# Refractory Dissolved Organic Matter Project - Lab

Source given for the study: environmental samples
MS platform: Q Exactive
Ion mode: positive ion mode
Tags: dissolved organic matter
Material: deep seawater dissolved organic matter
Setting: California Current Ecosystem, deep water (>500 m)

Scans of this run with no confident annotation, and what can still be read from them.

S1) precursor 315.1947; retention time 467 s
m_z:109.100; h:6; ann:C8H13+
m_z:159.115; h:9; ann:C12H15+
m_z:185.132; h:6; ann:C14H17+
m_z:187.111; h:6; ann:C13H15O+
m_z:199.111; h:6; ann:C14H15O+
m_z:209.132; h:8; ann:C16H17+
m_z:213.127; h:10; ann:C15H17O+
m_z:217.122; h:5; ann:C14H17O2+ (loss of C6H10O)
m_z:223.147; h:7; ann:C17H19+ (loss of C3H8O3)
m_z:225.127; h:6; ann:C16H17O+ (loss of C4H10O2)
m_z:227.106; h:9; ann:C15H15O2+ (loss of C5H12O)
m_z:227.142; h:10; ann:C16H19O+ (loss of C4H8O2)
m_z:227.179; h:6; ann:C17H23+ (loss of C3H4O3)
m_z:231.137; h:7; ann:C15H19O2+ (loss of C5H8O)
m_z:237.127; h:6
m_z:241.121; h:16; ann:C16H17O2+ (loss of C4H10O)
m_z:241.158; h:6; ann:C17H21O+ (loss of C3H6O2)
m_z:251.142; h:6; ann:C18H19O+ (loss of C2H8O2)
m_z:251.179; h:7; ann:C19H23+ (loss of CH2O2 + H2O)
m_z:255.100; h:10
m_z:255.137; h:24; ann:C17H19O2+ (loss of C3H8O)
m_z:255.173; h:12; ann:C18H23O+ (loss of C2H4O2)
m_z:269.116; h:7
m_z:269.153; h:28; ann:C18H21O2+ (loss of C2H6O)
m_z:269.189; h:21; ann:C19H25O+ (loss of CH2O2)
m_z:271.169; h:7
m_z:273.147; h:8; ann:C17H21O3+ (loss of C3H6)
m_z:279.138; h:6
m_z:279.174; h:6; ann:C20H23O+ (loss of 2 H2O)
m_z:283.132; h:10
m_z:287.167; h:10
m_z:287.200; h:17
m_z:297.114; h:6
m_z:297.149; h:21
m_z:297.185; h:73
m_z:315.194; h:999; ann:precursor
Best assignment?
The ion is C20H27O3+. (p = 1.00)

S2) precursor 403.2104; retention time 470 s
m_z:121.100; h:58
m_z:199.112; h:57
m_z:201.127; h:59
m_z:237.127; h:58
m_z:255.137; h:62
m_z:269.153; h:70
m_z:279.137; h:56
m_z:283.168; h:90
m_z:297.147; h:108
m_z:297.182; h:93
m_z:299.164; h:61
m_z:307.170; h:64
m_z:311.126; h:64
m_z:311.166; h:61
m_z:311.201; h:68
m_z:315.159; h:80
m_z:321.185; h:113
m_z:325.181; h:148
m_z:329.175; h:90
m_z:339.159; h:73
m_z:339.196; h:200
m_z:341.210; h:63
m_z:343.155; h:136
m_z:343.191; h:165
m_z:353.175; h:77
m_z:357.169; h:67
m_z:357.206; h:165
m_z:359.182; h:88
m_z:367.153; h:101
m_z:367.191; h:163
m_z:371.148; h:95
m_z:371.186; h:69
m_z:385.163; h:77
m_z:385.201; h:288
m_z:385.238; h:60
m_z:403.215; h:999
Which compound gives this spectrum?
Losses from the precursor: C2H6O to 357.169. Fragments with one fitting formula: 121.100 C9H13+.

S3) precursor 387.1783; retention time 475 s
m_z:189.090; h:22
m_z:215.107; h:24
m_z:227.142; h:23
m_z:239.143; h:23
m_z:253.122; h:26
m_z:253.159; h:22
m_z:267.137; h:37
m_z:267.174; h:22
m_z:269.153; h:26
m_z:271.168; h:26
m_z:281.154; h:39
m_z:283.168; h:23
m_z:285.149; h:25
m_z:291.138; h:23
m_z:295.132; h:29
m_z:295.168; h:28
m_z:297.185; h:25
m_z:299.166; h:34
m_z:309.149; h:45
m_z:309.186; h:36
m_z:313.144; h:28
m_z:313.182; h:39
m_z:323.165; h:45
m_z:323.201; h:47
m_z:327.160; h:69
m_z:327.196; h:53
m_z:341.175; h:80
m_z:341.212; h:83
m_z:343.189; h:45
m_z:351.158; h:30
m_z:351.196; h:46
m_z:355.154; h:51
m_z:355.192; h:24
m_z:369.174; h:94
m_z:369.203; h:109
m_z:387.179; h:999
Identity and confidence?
Losses from the precursor: CO2 to 343.189.

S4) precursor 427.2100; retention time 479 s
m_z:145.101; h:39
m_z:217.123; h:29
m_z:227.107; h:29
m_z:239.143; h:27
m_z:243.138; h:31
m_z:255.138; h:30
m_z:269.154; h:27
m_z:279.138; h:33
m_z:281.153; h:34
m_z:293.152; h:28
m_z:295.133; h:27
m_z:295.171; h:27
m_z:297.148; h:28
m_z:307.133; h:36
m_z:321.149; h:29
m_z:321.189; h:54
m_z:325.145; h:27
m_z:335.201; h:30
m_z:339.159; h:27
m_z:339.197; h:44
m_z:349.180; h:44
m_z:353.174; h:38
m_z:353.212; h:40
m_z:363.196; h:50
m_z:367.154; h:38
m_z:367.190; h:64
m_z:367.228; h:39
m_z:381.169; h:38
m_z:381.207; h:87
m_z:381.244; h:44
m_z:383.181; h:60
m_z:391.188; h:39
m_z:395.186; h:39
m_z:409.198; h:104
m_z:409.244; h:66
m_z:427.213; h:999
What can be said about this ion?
Losses from the precursor: H2O to 409.198, 2 H2O to 391.188.

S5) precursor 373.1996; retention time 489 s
m_z:175.111; h:35; ann:C12H15O+
m_z:187.110; h:36; ann:C13H15O+
m_z:213.126; h:40; ann:C15H17O+
m_z:227.105; h:35; ann:C15H15O2+
m_z:239.144; h:47
m_z:241.158; h:64; ann:C17H21O+
m_z:243.137; h:39; ann:C16H19O2+
m_z:257.116; h:44; ann:C16H17O3+
m_z:267.137; h:38; ann:C18H19O2+
m_z:267.173; h:81; ann:C19H23O+
m_z:271.168; h:42; ann:C18H23O2+
m_z:281.115; h:36
m_z:281.156; h:53
m_z:281.188; h:92; ann:C20H25O+ (loss of C2H4O4)
m_z:285.148; h:45; ann:C18H21O3+ (loss of C4H8O2)
m_z:285.183; h:50; ann:C19H25O2+ (loss of C3H4O3)
m_z:291.174; h:38; ann:C21H23O+ (loss of CH6O4)
m_z:295.131; h:36; ann:C19H19O3+ (loss of C3H10O2)
m_z:295.167; h:59; ann:C20H23O2+ (loss of C2H6O3)
m_z:299.127; h:48; ann:C18H19O4+ (loss of C4H10O)
m_z:299.163; h:57; ann:C19H23O3+ (loss of C3H6O2)
m_z:299.199; h:53; ann:C20H27O2+ (loss of C2H2O3)
m_z:309.148; h:42; ann:C20H21O3+ (loss of C2H8O2)
m_z:309.184; h:171; ann:C21H25O2+ (loss of CH2O2 + H2O)
m_z:313.144; h:66
m_z:313.179; h:117; ann:C20H25O3+ (loss of C2H4O2)
m_z:327.159; h:54
m_z:327.195; h:268
m_z:337.142; h:48
m_z:337.179; h:85; ann:C22H25O3+ (loss of 2 H2O)
m_z:341.137; h:41
m_z:341.174; h:56
m_z:355.153; h:59
m_z:355.189; h:219; ann:C22H27O4+ (loss of H2O)
m_z:355.227; h:51
m_z:373.200; h:999; ann:precursor
What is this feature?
Ion formula probably C22H29O5+. (p = 0.70)

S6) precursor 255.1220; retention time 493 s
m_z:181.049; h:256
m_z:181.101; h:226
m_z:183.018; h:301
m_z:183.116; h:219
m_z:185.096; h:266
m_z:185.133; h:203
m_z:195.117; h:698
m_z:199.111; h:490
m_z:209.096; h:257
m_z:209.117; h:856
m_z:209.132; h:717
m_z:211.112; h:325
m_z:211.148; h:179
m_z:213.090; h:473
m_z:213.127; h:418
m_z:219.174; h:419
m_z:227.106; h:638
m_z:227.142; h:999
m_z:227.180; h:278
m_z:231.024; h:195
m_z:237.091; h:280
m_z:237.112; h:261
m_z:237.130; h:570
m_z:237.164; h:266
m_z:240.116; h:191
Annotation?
The ion is C13H19O5+. This scan alone may not settle the call.

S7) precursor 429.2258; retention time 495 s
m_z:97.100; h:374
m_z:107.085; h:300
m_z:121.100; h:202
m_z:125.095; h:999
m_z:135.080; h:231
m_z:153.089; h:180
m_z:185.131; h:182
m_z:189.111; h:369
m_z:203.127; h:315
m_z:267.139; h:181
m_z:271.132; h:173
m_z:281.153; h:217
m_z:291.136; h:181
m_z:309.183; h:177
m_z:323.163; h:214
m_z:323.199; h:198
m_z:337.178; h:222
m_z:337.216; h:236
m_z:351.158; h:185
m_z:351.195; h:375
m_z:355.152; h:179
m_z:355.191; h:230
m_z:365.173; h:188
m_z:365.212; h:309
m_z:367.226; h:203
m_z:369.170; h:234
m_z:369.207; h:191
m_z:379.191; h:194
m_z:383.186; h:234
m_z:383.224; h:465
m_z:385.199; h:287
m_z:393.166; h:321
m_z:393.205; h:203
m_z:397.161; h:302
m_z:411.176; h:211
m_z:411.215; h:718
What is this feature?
Losses from the precursor: H2O to 411.215. Fragments with one fitting formula: 135.080 C9H11O+, 125.095 C8H13O+, 121.100 C9H13+, 107.085 C8H11+, 97.100 C7H13+.

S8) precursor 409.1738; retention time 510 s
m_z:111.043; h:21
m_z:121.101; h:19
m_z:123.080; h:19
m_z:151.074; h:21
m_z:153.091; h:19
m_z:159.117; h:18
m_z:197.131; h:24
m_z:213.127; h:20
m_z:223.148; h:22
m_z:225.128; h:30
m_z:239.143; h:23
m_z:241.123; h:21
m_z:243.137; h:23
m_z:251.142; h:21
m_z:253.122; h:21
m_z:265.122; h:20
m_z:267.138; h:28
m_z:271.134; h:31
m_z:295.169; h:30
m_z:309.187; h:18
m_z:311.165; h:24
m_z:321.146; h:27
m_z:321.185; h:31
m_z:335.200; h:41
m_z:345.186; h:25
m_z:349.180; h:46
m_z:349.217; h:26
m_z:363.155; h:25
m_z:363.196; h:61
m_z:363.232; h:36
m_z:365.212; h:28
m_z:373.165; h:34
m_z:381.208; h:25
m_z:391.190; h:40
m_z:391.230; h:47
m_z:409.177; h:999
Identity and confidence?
Fragments with one fitting formula: 153.091 C9H13O2+, 123.080 C8H11O+, 121.101 C9H13+, 111.043 C6H7O2+.

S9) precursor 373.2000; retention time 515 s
m_z:109.100; h:29; ann:C8H13+
m_z:121.100; h:28; ann:C9H13+
m_z:171.116; h:28; ann:C13H15+
m_z:215.105; h:32; ann:C14H15O2+
m_z:229.121; h:27; ann:C15H17O2+
m_z:239.141; h:27; ann:C17H19O+
m_z:241.121; h:33; ann:C16H17O2+
m_z:243.136; h:39; ann:C16H19O2+
m_z:253.158; h:29; ann:C18H21O+
m_z:257.152; h:35; ann:C17H21O2+
m_z:267.174; h:46; ann:C19H23O+
m_z:271.131; h:28; ann:C17H19O3+
m_z:271.167; h:34; ann:C18H23O2+
m_z:281.153; h:41; ann:C19H21O2+ (loss of C3H8O3)
m_z:285.148; h:38; ann:C18H21O3+ (loss of C4H8O2)
m_z:285.184; h:29; ann:C19H25O2+ (loss of C3H4O3)
m_z:295.169; h:55; ann:C20H23O2+ (loss of C2H6O3)
m_z:295.204; h:27; ann:C21H27O+ (loss of CH2O4)
m_z:309.146; h:28; ann:C20H21O3+ (loss of C2H8O2)
m_z:309.184; h:62; ann:C21H25O2+ (loss of CH2O2 + H2O)
m_z:313.142; h:65; ann:C19H21O4+ (loss of C3H8O)
m_z:313.178; h:113; ann:C20H25O3+ (loss of C2H4O2)
m_z:327.159; h:30
m_z:327.195; h:113; ann:C21H27O3+ (loss of CH2O2)
m_z:327.230; h:45
m_z:329.209; h:48; ann:C21H29O3+ (loss of CO2)
m_z:331.191; h:27
m_z:337.141; h:28
m_z:337.178; h:50; ann:C22H25O3+ (loss of 2 H2O)
m_z:341.136; h:98
m_z:341.175; h:62
m_z:355.152; h:47
m_z:355.190; h:138
m_z:355.227; h:54
m_z:359.998; h:32
m_z:373.199; h:999; ann:precursor
Which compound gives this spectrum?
The ion is C22H29O5+. (p = 0.99)

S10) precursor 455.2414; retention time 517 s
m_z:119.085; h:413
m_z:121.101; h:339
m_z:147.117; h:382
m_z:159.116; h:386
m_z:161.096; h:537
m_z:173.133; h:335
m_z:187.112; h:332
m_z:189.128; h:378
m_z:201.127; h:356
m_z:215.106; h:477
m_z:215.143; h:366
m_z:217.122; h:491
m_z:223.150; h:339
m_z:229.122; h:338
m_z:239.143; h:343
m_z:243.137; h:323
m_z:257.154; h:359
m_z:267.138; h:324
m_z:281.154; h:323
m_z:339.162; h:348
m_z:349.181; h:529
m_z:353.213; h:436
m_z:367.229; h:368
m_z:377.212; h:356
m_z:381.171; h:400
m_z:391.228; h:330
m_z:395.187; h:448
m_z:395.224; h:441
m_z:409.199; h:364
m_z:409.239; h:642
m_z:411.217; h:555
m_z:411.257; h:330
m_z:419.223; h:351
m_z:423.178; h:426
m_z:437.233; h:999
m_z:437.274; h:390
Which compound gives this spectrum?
Ion formula probably C27H35O6+.

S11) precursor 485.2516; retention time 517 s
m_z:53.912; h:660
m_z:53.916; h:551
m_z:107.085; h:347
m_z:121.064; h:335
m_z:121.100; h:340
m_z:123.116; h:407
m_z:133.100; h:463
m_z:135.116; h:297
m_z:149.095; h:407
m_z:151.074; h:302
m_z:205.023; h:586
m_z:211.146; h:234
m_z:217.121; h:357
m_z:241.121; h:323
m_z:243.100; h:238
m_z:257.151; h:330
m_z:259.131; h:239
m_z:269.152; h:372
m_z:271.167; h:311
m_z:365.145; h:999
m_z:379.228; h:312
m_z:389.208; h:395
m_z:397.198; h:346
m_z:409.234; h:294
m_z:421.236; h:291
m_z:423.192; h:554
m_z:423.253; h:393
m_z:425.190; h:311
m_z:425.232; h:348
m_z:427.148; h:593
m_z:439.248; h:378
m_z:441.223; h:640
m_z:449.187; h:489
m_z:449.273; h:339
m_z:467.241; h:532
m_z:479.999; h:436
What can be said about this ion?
Losses from the precursor: H2O to 467.241, HCl to 449.273. Fragments with one fitting formula: 149.095 C10H13O+, 135.116 C10H15+, 133.100 C10H13+.

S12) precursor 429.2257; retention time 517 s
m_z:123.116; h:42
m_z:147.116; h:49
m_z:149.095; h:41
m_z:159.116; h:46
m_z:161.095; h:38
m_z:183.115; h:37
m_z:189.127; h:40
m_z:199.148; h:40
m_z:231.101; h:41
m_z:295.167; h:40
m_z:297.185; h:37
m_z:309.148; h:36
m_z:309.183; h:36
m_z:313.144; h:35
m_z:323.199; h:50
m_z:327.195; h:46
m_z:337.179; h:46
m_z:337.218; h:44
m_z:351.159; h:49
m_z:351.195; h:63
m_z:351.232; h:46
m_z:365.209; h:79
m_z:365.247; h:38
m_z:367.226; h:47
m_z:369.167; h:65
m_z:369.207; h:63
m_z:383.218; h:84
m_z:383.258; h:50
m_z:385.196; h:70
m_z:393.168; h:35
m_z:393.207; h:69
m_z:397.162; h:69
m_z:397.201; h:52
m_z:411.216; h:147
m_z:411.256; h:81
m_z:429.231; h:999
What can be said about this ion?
Losses from the precursor: CH2O2 + H2O to 365.209. Fragments with one fitting formula: 159.116 C12H15+, 149.095 C10H13O+, 147.116 C11H15+, 123.116 C9H15+.

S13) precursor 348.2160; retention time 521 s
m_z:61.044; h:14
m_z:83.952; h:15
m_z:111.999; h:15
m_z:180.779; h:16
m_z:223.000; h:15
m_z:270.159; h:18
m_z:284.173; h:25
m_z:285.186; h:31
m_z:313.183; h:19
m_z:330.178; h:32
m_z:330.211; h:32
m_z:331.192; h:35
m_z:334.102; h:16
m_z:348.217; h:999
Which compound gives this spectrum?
Ion formula probably C20H30NO4+.

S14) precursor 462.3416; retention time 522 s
m_z:88.035; h:10
m_z:95.086; h:11
m_z:104.106; h:397; ann:C5H14NO+
m_z:110.864; h:13
m_z:132.101; h:101; ann:C6H14NO2+
m_z:201.009; h:10
m_z:218.878; h:10
m_z:260.173; h:11
m_z:273.166; h:13
m_z:290.797; h:11
m_z:456.001; h:19
m_z:462.340; h:999; ann:precursor
What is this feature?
Tentatively LDGCC 14:0, CCCCCCCCCCCCCC(=O)OCC(O)COC(OCC[N+](C)(C)C)C(=O)[O-] or a related isomer (C24H47NO7, [M+H]+). (p = 0.63).
Ranked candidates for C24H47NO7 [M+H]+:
- LDGCC 14:0, CCCCCCCCCCCCCC(=O)OCC(O)COC(OCC[N+](C)(C)C)C(=O)[O-], p=0.42
- none of these, p=0.58

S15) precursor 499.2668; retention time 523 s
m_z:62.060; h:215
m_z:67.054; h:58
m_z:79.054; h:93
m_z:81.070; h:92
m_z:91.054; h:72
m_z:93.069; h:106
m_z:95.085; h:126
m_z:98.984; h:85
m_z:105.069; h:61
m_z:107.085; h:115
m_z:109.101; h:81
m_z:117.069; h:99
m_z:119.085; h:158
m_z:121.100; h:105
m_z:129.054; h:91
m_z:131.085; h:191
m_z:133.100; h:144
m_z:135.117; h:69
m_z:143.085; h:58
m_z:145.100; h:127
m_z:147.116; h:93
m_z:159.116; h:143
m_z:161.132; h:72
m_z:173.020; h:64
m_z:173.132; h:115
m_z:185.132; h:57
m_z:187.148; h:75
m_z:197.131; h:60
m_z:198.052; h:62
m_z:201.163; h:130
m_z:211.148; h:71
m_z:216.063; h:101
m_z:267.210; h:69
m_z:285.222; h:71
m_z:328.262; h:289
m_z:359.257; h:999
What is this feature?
Fragments with one fitting formula: 161.132 C12H17+, 159.116 C12H15+, 147.116 C11H15+, 145.100 C11H13+, 143.085 C11H11+, 133.100 C10H13+, 131.085 C10H11+, 129.054 C6H9O3+, 121.100 C9H13+, 119.085 C9H11+, 117.069 C9H9+, 109.101 C8H13+, 107.085 C8H11+, 105.069 C8H9+, 95.085 C7H11+, 93.069 C7H9+, 91.054 C7H7+, 81.070 C6H9+, 79.054 C6H7+, 67.054 C5H7+, 62.060 C2H8NO+.

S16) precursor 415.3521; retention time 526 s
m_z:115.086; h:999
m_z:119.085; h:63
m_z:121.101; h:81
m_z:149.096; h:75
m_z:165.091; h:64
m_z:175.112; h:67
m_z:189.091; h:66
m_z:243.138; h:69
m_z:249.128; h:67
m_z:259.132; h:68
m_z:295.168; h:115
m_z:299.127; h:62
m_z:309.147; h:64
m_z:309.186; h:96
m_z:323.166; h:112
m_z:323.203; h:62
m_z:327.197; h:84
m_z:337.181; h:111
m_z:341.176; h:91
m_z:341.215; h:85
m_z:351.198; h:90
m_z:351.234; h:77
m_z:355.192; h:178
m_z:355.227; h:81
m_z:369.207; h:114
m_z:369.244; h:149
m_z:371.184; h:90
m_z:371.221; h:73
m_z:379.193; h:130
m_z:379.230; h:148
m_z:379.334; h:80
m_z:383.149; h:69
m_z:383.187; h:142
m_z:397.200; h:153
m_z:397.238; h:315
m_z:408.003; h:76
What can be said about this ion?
Fragments with one fitting formula: 121.101 C9H13+, 119.085 C9H11+, 115.086 C5H11N2O+.
